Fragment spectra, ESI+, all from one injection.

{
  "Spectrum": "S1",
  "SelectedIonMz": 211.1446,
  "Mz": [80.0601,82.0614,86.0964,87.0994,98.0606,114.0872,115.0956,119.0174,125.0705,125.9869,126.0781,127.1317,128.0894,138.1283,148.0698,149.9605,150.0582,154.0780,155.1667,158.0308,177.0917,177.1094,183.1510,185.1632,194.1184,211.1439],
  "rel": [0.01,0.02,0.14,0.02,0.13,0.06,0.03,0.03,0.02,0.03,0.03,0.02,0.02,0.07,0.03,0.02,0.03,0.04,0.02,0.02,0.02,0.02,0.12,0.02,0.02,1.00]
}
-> [M+H]+ of C11H18N2O2; a weak lead is Cyclo(proline-leucine), CC(C)CC1NC(=O)C2CCCN2C1=O or something close to it. Retention 3.1 min.

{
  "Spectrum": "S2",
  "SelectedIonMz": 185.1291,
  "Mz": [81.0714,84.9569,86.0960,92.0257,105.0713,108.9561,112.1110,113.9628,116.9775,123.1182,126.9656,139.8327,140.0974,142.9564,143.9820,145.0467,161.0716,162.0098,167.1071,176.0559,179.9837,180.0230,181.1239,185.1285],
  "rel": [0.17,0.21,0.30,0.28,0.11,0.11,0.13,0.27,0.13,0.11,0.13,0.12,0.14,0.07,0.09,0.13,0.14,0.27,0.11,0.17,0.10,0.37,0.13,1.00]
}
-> Not annotated. Retention 3.2 min.

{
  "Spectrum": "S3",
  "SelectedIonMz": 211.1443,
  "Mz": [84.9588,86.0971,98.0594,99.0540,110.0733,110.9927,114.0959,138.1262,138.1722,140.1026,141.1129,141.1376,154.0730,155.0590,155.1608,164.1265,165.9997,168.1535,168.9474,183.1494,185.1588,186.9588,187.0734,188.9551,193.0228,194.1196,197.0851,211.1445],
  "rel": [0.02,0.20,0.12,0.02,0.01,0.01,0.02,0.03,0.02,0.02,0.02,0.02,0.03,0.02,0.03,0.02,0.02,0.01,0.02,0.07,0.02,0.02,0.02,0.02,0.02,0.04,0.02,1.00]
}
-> C11H19N2O2+; most likely C11H18N2O2 as [M+H]+. No structure assigned. Retention 3.2 min.
Ranked candidates for C11H18N2O2 [M+H]+: Cyclo(proline-leucine), CC(C)CC1NC(=O)C2CCCN2C1=O, p=0.24; CCCCC1NC(=O)C2CCCN2C1=O, p=0.06; not listed, p=0.70
Annotated peaks: 86.0971 C5H12N+ loss of C6H7NO2; 98.0594 C5H8NO+ loss of C6H11NO; 99.0540 C4H7N2O+ loss of C7H12O; 138.1262 C9H16N+ loss of C2H3NO2; 141.1376 C8H17N2+ loss of C3H2O2; 183.1494 C10H19N2O+ loss of CO; 211.1445 precursor

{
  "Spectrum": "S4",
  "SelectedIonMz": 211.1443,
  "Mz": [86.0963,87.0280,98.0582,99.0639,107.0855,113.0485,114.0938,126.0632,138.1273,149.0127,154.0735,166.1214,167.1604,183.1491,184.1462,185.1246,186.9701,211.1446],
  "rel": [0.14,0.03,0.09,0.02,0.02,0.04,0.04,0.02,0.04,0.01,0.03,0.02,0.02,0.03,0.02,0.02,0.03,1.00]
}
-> [M+H]+ of C11H18N2O2; a weak lead is Cyclo(proline-leucine), CC(C)CC1NC(=O)C2CCCN2C1=O or something close to it. Retention 3.2 min.
Ranked candidates for C11H18N2O2 [M+H]+: Cyclo(proline-leucine), CC(C)CC1NC(=O)C2CCCN2C1=O, p=0.44; CCCCC1NC(=O)C2CCCN2C1=O, p=0.09; not listed, p=0.47
Annotated peaks: 86.0963 C5H12N+ loss of C6H7NO2; 98.0582 C5H8NO+ loss of C6H11NO; 107.0855 C8H11+ loss of C3H8N2O2; 138.1273 C9H16N+ loss of C2H3NO2; 166.1214 C10H16NO+ loss of CH3NO; 183.1491 C10H19N2O+ loss of CO; 211.1446 precursor

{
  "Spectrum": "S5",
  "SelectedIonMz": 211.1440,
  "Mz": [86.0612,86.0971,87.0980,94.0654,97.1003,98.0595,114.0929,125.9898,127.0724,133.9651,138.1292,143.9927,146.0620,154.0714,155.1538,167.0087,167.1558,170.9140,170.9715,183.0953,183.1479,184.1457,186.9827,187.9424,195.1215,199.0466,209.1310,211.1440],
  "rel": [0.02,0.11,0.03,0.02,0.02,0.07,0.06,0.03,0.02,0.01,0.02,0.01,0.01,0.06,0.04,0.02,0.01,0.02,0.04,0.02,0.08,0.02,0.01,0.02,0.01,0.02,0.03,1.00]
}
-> [M+H]+ of C11H18N2O2; a weak lead is Cyclo(proline-leucine), CC(C)CC1NC(=O)C2CCCN2C1=O or something close to it. Retention 3.3 min.

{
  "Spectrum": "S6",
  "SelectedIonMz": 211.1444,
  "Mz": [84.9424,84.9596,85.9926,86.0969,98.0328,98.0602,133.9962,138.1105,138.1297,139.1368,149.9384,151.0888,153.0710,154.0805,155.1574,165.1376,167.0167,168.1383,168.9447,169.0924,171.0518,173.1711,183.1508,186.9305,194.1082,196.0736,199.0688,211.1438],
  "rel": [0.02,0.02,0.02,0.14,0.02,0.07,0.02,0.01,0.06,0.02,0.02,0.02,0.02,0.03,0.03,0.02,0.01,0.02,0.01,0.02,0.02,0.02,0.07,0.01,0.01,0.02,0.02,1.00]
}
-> C11H19N2O2+; most likely C11H18N2O2 as [M+H]+. No structure assigned. Retention 3.3 min.

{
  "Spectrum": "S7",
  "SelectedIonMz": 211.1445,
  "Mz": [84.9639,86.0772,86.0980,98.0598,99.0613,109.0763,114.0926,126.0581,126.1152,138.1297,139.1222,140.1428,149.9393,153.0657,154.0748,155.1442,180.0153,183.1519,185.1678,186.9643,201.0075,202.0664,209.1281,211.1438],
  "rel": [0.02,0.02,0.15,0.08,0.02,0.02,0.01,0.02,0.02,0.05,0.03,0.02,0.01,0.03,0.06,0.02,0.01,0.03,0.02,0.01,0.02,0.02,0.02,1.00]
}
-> Composition C11H19N2O2+; not identified further. Retention 3.4 min.

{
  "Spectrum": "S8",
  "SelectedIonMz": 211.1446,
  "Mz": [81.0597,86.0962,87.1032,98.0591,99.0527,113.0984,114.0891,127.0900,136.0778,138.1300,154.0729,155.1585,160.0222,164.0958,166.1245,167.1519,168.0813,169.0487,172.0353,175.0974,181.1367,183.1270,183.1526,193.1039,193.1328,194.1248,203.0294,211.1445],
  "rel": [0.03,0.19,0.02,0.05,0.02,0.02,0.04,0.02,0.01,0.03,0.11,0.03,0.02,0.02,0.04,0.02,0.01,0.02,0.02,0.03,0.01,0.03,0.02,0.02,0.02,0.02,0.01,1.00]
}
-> [M+H]+ of C11H18N2O2; a weak lead is Cyclo(proline-leucine), CC(C)CC1NC(=O)C2CCCN2C1=O or something close to it. Retention 3.6 min.
Ranked candidates for C11H18N2O2 [M+H]+: Cyclo(proline-leucine), CC(C)CC1NC(=O)C2CCCN2C1=O, p=0.56; 3-butan-2-yl-6-cyclopropylpiperazine-2,5-dione, CCC(C)C1NC(=O)C(C2CC2)NC1=O, p=0.07; CCCCC1NC(=O)C2CCCN2C1=O, p=0.05; not listed, p=0.32
Annotated peaks: 86.0962 C5H12N+ loss of C6H7NO2; 98.0591 C5H8NO+ loss of C6H11NO; 193.1328 C11H17N2O+ loss of H2O; 211.1445 precursor

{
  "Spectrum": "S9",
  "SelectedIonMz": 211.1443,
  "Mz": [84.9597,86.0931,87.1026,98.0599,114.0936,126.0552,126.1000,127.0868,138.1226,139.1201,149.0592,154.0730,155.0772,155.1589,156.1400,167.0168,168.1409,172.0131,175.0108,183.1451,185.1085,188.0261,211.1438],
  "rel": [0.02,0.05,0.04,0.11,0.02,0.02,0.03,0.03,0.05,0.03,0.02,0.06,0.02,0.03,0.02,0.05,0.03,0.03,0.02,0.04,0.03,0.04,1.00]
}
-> [M+H]+ of C11H18N2O2; a weak lead is Cyclo(proline-leucine), CC(C)CC1NC(=O)C2CCCN2C1=O or something close to it. Retention 3.6 min.

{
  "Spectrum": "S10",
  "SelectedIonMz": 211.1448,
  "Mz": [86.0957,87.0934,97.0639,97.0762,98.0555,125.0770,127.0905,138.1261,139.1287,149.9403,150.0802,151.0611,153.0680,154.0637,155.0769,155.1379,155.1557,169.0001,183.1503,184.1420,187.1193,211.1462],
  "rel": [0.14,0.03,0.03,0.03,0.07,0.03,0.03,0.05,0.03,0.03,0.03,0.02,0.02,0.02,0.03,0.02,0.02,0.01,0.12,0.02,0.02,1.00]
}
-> Losses from the precursor: CO to 183.1503. Retention 3.7 min.

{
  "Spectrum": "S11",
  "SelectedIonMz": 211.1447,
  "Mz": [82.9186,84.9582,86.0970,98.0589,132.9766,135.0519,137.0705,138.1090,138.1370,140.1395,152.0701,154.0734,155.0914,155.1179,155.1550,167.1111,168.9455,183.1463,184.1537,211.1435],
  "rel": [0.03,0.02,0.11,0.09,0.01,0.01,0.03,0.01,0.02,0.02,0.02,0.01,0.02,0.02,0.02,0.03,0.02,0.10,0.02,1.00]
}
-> Tentative composition C11H19N2O2+. Retention 3.7 min.

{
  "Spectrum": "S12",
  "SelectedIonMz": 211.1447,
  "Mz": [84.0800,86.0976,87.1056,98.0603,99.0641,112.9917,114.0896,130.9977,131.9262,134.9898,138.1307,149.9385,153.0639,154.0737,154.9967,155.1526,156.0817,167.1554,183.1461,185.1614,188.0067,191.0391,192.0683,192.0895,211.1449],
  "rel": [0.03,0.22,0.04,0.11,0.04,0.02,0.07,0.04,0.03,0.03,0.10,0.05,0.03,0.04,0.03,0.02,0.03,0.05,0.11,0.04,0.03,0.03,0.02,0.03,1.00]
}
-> [M+H]+ of C11H18N2O2; a weak lead is Cyclo(proline-leucine), CC(C)CC1NC(=O)C2CCCN2C1=O or something close to it. Retention 3.8 min.

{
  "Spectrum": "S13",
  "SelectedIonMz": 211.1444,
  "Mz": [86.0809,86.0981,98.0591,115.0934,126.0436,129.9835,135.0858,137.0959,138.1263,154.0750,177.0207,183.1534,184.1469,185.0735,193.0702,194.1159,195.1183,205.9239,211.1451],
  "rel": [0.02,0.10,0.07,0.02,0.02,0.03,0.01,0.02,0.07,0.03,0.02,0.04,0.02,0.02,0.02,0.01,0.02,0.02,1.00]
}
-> Composition C11H19N2O2+; not identified further. Retention 3.9 min.

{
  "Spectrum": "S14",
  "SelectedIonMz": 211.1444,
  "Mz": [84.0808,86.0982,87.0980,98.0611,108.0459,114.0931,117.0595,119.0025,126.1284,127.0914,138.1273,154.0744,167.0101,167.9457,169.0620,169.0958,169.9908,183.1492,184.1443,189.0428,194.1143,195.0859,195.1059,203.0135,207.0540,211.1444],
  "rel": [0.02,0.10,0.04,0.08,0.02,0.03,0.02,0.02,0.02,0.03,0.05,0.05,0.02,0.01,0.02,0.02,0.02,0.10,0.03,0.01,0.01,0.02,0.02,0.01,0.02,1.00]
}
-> Composition C11H19N2O2+; not identified further. Retention 3.9 min.

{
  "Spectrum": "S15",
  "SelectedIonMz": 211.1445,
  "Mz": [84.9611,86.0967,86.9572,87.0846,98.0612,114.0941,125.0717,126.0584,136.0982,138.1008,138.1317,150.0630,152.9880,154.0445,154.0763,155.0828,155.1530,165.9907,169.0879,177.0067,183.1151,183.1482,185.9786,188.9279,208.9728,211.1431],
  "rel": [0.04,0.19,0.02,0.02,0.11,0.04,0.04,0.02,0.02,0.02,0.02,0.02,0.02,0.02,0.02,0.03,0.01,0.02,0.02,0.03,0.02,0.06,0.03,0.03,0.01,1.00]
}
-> [M+H]+ of C11H18N2O2; a weak lead is Cyclo(proline-leucine), CC(C)CC1NC(=O)C2CCCN2C1=O or something close to it. Retention 4.0 min.
Ranked candidates for C11H18N2O2 [M+H]+: Cyclo(proline-leucine), CC(C)CC1NC(=O)C2CCCN2C1=O, p=0.32; CCCCC1NC(=O)C2CCCN2C1=O, p=0.05; not listed, p=0.63
Annotated peaks: 86.0967 C5H12N+ loss of C6H7NO2; 98.0612 C5H8NO+ loss of C6H11NO; 125.0717 C6H9N2O+ loss of C5H10O; 155.0828 C7H11N2O2+ loss of C4H8; 155.1530 C9H19N2+ loss of C2O2; 183.1482 C10H19N2O+ loss of CO; 211.1431 precursor

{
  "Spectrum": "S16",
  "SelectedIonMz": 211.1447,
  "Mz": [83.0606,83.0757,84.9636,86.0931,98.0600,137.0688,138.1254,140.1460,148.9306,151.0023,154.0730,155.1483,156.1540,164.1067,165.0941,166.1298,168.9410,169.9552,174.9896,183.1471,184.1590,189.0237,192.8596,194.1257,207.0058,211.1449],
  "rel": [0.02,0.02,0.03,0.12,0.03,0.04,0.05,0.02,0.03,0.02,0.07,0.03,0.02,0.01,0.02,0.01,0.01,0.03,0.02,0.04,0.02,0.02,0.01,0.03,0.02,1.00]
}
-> Tentative composition C11H19N2O2+. Retention 4.1 min.

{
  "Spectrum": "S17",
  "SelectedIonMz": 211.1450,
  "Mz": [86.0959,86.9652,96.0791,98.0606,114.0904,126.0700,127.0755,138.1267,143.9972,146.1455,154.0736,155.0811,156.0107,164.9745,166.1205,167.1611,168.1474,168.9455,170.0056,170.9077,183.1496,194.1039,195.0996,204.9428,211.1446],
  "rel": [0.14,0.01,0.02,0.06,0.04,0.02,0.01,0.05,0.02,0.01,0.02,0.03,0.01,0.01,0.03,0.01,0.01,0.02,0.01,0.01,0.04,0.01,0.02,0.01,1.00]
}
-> C11H19N2O2+; most likely C11H18N2O2 as [M+H]+. No structure assigned. Likely class: Carboxylic acids and derivatives. Retention 4.1 min.
Ranked candidates for C11H18N2O2 [M+H]+: Cyclo(proline-leucine), CC(C)CC1NC(=O)C2CCCN2C1=O, p=0.44; CCCCC1NC(=O)C2CCCN2C1=O, p=0.09; not listed, p=0.47
Annotated peaks: 86.0959 C5H12N+ loss of C6H7NO2; 96.0791 C6H10N+ loss of C5H9NO2; 98.0606 C5H8NO+ loss of C6H11NO; 114.0904 C6H12NO+ loss of C5H7NO; 138.1267 C9H16N+ loss of C2H3NO2; 155.0811 C7H11N2O2+ loss of C4H8; 166.1205 C10H16NO+ loss of CH3NO; 183.1496 C10H19N2O+ loss of CO; 211.1446 precursor

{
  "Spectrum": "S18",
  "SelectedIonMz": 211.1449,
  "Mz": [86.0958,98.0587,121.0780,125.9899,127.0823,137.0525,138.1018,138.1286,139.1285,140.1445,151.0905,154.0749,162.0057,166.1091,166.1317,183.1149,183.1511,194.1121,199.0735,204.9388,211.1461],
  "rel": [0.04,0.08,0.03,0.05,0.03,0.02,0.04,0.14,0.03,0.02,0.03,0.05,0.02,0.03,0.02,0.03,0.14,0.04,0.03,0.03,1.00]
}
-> No confident match or formula. Retention 4.2 min.

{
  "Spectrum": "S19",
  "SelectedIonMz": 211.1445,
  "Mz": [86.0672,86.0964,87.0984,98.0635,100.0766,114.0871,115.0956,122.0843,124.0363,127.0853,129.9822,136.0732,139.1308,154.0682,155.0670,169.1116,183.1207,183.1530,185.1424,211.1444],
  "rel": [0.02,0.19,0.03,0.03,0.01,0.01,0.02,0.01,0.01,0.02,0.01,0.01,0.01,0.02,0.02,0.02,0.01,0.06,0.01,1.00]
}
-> C11H19N2O2+; most likely C11H18N2O2 as [M+H]+. No structure assigned. Retention 4.3 min.
Ranked candidates for C11H18N2O2 [M+H]+: Cyclo(proline-leucine), CC(C)CC1NC(=O)C2CCCN2C1=O, p=0.17; CCCCC1NC(=O)C2CCCN2C1=O, p=0.07; not listed, p=0.76
Annotated peaks: 86.0964 C5H12N+ loss of C6H7NO2; 100.0766 C5H10NO+ loss of C6H9NO; 127.0853 C6H11N2O+ loss of C5H8O; 211.1444 precursor

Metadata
Acquired on: maXis 4G
This injection: run type: blank
Data set: AMG Bloom Attack
MassIVE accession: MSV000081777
